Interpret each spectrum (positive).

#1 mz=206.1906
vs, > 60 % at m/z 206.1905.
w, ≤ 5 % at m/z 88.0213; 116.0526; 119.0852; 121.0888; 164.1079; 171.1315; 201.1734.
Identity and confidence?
Low-mass fragments fit 119.0852 C9H11+. RT 3.1 min.

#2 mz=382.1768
vs, > 60 % at m/z 219.0654 [C12H11O4+]; 382.1762 [C21H24N3O4+ (precursor)].
s, 25–60 % at m/z 112.0870 [C5H10N3+].
m, 5–25 % at m/z 150.0779 [C8H10N2O+•]; 347.1870.
w, ≤ 5 % at m/z 80.9874; 119.0851 [C9H11+]; 131.0699 [C6H11O3+]; 142.8327; 158.1764; 231.7980; 283.1710 [C19H23O2+ (loss of C2HN3O2)].
Identity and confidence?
Best ion formula, uncertain: C21H24N3O4+. (p = 0.65). RT 3.7 min.

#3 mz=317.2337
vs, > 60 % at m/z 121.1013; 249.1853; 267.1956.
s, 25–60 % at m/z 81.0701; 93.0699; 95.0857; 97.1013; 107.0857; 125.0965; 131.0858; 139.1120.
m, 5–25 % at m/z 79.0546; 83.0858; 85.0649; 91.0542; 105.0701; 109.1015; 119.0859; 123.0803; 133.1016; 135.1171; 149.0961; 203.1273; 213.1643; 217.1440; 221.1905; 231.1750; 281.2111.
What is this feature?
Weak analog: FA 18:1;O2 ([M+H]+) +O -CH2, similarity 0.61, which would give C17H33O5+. Candidate ion formulas, none certain: C17H33O5+ (score 0.86, explains 100%). If right, neutral C17H32O5, [M+H]+. If C17H33O5+: assigned ions: 281.2111 C17H29O3+, 267.1956 C16H27O3+, 249.1853 C16H25O2+, 231.1750 C16H23O+, 221.1905 C15H25O+, 217.1440 C11H21O4+, 213.1643 C16H21+, 203.1273 C10H19O4+, 149.0961 C10H13O+, 139.1120 C9H15O+, 135.1171 C10H15+, 133.1016 C10H13+, 131.0858 C10H11+, 125.0965 C8H13O+, 123.0803 C8H11O+, 119.0859 C9H11+, 109.1015 C8H13+, 107.0857 C8H11+, 105.0701 C8H9+, 97.1013 C7H13+, 95.0857 C7H11+, 93.0699 C7H9+, 91.0542 C7H7+, 85.0649 C5H9O+, 83.0858 C6H11+, 81.0701 C6H9+, 79.0546 C6H7+. Neutral losses: 2 H2O to 281.2111. RT 4.1 min.

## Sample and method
The study covers: Pseudomonas, Bacillus, Melon
Acquired on: Q Exactive
Treatment: Pseudomonas 3610
Material: soil
Dataset: bacterized plants
Tags: Bacterized plants
